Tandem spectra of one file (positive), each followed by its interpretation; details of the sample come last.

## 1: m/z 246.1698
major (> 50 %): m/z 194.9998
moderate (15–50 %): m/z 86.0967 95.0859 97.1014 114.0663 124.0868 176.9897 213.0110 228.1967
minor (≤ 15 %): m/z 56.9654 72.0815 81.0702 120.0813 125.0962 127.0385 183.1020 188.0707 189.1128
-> Best ion formula, uncertain: C12H24NO4+. This scan alone may not settle the call. RT = 1.2 min

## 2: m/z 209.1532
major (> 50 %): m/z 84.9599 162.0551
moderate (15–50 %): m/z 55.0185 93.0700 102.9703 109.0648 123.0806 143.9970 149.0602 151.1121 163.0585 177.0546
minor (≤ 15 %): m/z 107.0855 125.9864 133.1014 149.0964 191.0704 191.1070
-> Ion C13H21O2+, likely [M+H]+ of C13H20O2; structure open. Some main peaks are unassigned, so the spectrum may be mixed. RT = 1.4 min

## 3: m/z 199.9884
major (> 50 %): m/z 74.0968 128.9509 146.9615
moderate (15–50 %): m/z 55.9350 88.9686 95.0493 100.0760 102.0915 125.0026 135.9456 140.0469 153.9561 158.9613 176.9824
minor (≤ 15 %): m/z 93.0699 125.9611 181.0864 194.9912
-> Reads as inorganic or metal-containing ion. Estimated probability 0.80. RT = 1.5 min

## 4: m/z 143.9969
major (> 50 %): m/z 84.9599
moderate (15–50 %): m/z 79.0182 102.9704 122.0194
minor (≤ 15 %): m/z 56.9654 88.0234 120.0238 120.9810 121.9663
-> Reads as inorganic or metal-containing ion. This scan alone may not settle the call. Estimated probability 0.78. RT = 1.5 min

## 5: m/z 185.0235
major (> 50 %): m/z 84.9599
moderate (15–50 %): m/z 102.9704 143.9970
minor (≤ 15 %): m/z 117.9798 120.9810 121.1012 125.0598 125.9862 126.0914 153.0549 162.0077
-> Probably not a sample metabolite as such: calcium adduct ion, CaC6H8N3Na+. Estimated probability 0.73. RT = 1.3 min

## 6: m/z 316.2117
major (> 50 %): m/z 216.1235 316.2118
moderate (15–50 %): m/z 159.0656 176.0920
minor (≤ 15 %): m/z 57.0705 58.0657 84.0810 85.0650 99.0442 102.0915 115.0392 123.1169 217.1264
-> [M+H]+ of C16H29NO5; best candidate, uncertain: COC(=O)CCC(=O)OCCN1C(C)(C)CC(O)CC1(C)C. Estimated probability 0.65. RT = 1.5 min.
Ranked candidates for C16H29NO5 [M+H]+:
  65% COC(=O)CCC(=O)OCCN1C(C)(C)CC(O)CC1(C)C
  6% C=C(CC(=O)OC)OOCCN1C(C)(C)CC(O)CC1(C)C
  3% COC(=O)CCC(=O)OCCN1C(C)(C)CCC(O)C1(C)C
  26% something else
Peak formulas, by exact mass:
  316.2118 C16H30NO5+ precursor
  216.1235 C10H18NO4+
  176.0920 C7H14NO4+
  159.0656 C7H11O4+
  123.1169 C9H15+
  115.0392 C5H7O3+
  102.0915 C5H12NO+
  99.0442 C5H7O2+
  85.0650 C5H9O+
  84.0810 C5H10N+
  58.0657 C3H8N+
  57.0705 C4H9+

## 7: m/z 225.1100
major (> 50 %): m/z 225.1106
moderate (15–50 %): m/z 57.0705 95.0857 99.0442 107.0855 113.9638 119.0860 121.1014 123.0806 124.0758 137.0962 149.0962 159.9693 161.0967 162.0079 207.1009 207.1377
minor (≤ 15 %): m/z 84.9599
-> Low-mass fragments fit 95.0857 C7H11+, 57.0705 C4H9+. No formula scored well. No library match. RT = 1.5 min

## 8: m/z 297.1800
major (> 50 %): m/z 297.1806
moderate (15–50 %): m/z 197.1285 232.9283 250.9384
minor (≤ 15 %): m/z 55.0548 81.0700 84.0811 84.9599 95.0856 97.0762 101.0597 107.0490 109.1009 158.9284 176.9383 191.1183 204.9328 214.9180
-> Best ion formula, uncertain: C15H25N2O4+. Another ion of the same compound would help confirm this. RT = 1.5 min

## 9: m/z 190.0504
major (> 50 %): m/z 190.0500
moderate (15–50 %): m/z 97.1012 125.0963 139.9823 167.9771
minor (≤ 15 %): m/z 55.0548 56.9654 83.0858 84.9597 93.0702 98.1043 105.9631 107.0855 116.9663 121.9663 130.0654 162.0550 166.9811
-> The ion is C10H8NO3+. This scan alone may not settle the call. Some main peaks are unassigned, so the spectrum may be mixed. RT = 1.3 min

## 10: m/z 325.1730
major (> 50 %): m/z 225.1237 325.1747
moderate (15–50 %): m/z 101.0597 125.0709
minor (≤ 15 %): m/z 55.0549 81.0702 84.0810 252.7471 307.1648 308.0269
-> Low-mass fragments fit 84.0810 C5H10N+, 55.0549 C4H7+. Candidate ion formulas, none certain: C14H26N2NaO5+, score 0.22. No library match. RT = 1.4 min

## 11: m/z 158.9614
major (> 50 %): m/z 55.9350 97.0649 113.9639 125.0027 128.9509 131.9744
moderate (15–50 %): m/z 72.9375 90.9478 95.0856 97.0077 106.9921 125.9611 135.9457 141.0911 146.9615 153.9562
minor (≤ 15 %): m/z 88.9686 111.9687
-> Probably not a sample metabolite as such: iron adduct ion, FeC3H5NO3+. Estimated probability 0.97. RT = 1.2 min

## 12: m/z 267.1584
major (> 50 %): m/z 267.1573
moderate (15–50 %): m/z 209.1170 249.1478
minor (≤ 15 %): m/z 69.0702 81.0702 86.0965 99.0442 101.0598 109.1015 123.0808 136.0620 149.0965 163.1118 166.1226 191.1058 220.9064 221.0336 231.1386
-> Losses from the precursor: H2O to 249.1478, 2 H2O to 231.1386. Low-mass fragments fit 149.0965 C10H13O+, 123.0808 C8H11O+, 109.1015 C8H13+, 86.0965 C5H12N+, 81.0702 C6H9+, 69.0702 C5H9+. No formula scored well. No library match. RT = 1.4 min

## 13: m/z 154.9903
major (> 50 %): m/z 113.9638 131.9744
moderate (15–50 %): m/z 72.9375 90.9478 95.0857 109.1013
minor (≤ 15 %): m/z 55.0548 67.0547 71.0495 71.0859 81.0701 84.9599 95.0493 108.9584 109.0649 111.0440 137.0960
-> Probably not a sample metabolite as such: iron adduct ion, FeC4H7N2O+. Estimated probability 0.92. RT = 1.5 min

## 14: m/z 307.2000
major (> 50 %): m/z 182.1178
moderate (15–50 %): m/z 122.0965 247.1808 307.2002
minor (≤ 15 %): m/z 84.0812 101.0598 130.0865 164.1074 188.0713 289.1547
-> Best ion formula, uncertain: C17H27N2O3+. Estimated probability 0.51. RT = 1.5 min.
Peak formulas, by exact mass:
  307.2002 C17H27N2O3+ precursor
  247.1808 C15H23N2O+
  182.1178 C10H16NO2+
  164.1074 C10H14NO+
  130.0865 C6H12NO2+
  122.0965 C8H12N+
  101.0598 C5H9O2+
  84.0812 C5H10N+

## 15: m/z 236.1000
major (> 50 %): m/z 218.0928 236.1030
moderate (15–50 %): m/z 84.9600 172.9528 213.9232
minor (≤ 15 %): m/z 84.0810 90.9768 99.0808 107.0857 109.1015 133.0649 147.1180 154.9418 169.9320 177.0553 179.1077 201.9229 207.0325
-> Low-mass fragments fit 99.0808 C6H11O+, 84.0810 C5H10N+. No formula scored well. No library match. RT = 1.3 min

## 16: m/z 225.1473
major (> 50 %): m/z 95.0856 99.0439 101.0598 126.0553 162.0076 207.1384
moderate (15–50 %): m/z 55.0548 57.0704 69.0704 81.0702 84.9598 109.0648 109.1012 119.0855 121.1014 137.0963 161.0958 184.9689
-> Ion C13H21O3+, likely [M+H]+ of C13H20O3; structure open. This scan alone may not settle the call. Estimated probability 0.76. RT = 1.3 min.
Peak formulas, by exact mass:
  207.1384 C13H19O2+
  161.0958 C11H13O+
  137.0963 C9H13O+
  119.0855 C9H11+
  109.1012 C8H13+
  109.0648 C7H9O+
  101.0598 C5H9O2+
  99.0439 C5H7O2+
  95.0856 C7H11+
  81.0702 C6H9+
  69.0704 C5H9+
  57.0704 C4H9+
  55.0548 C4H7+

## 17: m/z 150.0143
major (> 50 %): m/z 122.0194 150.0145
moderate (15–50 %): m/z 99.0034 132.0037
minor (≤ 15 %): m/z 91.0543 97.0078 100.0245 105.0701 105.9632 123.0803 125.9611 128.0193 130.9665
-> Losses from the precursor: H2O to 132.0037, CO to 122.0194. No formula scored well. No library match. RT = 1.3 min

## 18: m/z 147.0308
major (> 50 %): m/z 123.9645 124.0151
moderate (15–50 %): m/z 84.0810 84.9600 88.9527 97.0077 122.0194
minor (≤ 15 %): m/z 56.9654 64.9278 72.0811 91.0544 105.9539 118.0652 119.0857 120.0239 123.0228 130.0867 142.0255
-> No formula scored well. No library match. RT = 1.4 min

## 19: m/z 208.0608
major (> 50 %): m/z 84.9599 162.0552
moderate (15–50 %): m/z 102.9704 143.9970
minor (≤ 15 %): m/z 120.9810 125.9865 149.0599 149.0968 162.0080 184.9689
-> Probably not a sample metabolite as such: calcium adduct ion, CaC4H14N3O4+. Estimated probability 0.60. RT = 1.4 min

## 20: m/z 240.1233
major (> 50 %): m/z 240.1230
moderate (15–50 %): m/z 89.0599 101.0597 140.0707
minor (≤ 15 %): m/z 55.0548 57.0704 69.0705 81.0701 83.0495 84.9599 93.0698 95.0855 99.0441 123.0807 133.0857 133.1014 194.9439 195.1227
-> Best ion formula, uncertain: C12H18NO4+. Estimated probability 0.55. RT = 1.3 min.
Peak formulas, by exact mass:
  240.1230 C12H18NO4+ precursor
  140.0707 C7H10NO2+
  133.1014 C10H13+
  133.0857 C6H13O3+
  123.0807 C8H11O+
  101.0597 C5H9O2+
  99.0441 C5H7O2+
  95.0855 C7H11+
  93.0698 C7H9+
  89.0599 C4H9O2+
  83.0495 C5H7O+
  81.0701 C6H9+
  69.0705 C5H9+
  57.0704 C4H9+
  55.0548 C4H7+

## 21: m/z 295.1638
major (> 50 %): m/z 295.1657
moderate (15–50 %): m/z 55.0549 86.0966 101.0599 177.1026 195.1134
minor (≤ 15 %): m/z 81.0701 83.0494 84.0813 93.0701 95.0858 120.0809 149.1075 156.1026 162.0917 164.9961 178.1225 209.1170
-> [M+H]+ of C15H22N2O4; a weak lead is Ile-Tyr, CCC(C)C(N)C(=O)NC(Cc1ccc(O)cc1)C(=O)O or something close to it. This scan alone may not settle the call. Estimated probability 0.51. RT = 1.2 min.
Ranked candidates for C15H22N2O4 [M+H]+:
  11% H-Leu-Tyr-OH, CC(C)CC(N)C(=O)NC(Cc1ccc(O)cc1)C(=O)O
  6% Ile-Tyr, CCC(C)C(N)C(=O)NC(Cc1ccc(O)cc1)C(=O)O
  83% something else
Peak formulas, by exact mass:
  295.1657 C15H23N2O4+ precursor
  209.1170 C12H17O3+
  195.1134 C10H15N2O2+
  178.1225 C11H16NO+
  177.1026 C10H13N2O+
  162.0917 C10H12NO+
  156.1026 C8H14NO2+
  149.1075 C9H13N2+
  120.0809 C8H10N+
  101.0599 C5H9O2+
  95.0858 C7H11+
  93.0701 C7H9+
  86.0966 C5H12N+
  84.0813 C5H10N+
  83.0494 C5H7O+
  81.0701 C6H9+
  55.0549 C4H7+

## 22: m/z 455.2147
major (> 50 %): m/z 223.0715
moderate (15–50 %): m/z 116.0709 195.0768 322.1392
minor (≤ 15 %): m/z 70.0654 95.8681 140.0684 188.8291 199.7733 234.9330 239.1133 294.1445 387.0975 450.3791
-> Low-mass fragments fit 116.0709 C5H10NO2+, 70.0654 C4H8N+. No formula scored well. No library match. RT = 1.2 min

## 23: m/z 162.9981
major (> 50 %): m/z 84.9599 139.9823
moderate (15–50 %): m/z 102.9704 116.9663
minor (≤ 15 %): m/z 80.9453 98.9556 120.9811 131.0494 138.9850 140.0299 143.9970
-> Reads as inorganic or metal-containing ion. This scan alone may not settle the call. Estimated probability 0.78. RT = 1.3 min

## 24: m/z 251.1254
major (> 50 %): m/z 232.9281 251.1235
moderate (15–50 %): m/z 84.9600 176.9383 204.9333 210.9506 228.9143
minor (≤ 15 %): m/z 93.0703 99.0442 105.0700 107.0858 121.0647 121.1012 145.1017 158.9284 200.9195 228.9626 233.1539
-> Reads as inorganic or metal-containing ion. Estimated probability 0.80. RT = 1.3 min

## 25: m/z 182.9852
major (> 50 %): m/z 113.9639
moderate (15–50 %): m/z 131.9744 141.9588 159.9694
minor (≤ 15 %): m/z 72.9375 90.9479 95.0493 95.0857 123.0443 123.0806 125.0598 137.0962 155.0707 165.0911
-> Probably not a sample metabolite as such: iron adduct ion, FeC5H7N2O2+. This scan alone may not settle the call. Estimated probability 0.92. RT = 1.3 min

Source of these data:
MS platform: Q Exactive
Sample metadata: method: C18 positive ESI, Q Exactive; run type: blank
Study: Amerindians UrbanizationGradient
Repository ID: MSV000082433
